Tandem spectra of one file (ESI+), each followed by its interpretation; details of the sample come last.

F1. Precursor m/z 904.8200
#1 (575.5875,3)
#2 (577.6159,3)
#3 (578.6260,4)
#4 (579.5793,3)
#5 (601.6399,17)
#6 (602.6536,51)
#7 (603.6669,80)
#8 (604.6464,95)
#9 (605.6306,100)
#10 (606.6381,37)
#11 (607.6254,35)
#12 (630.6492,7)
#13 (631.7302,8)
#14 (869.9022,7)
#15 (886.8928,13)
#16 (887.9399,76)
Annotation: Tentative composition C57H108NO6+. The selected precursor is its M+2 isotope peak. Eluted at 28.3 min.

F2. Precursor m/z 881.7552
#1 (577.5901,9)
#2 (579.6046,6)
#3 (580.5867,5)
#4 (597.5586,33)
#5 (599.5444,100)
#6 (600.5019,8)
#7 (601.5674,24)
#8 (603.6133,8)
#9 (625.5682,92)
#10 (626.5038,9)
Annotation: The ion is C55H102NaO6+. This scan alone may not settle the call. Eluted at 28.4 min.

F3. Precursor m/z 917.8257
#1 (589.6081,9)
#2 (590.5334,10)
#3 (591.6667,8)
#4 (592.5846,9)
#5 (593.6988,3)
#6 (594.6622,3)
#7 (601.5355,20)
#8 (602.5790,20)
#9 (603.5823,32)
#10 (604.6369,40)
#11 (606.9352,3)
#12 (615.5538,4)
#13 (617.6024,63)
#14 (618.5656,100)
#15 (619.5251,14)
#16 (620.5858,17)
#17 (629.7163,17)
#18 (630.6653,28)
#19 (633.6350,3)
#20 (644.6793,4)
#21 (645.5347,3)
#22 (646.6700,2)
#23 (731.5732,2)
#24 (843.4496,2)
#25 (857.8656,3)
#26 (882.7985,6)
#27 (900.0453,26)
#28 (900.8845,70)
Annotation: Tentative composition C57H109N2O6+. Another ion of the same compound would help confirm this. Eluted at 28.4 min.

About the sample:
Mass spectrometer: LTQ Velos ETD
Method: LC-MS/MS lipidomics, positive mode
Run type: pooled QC
Dataset: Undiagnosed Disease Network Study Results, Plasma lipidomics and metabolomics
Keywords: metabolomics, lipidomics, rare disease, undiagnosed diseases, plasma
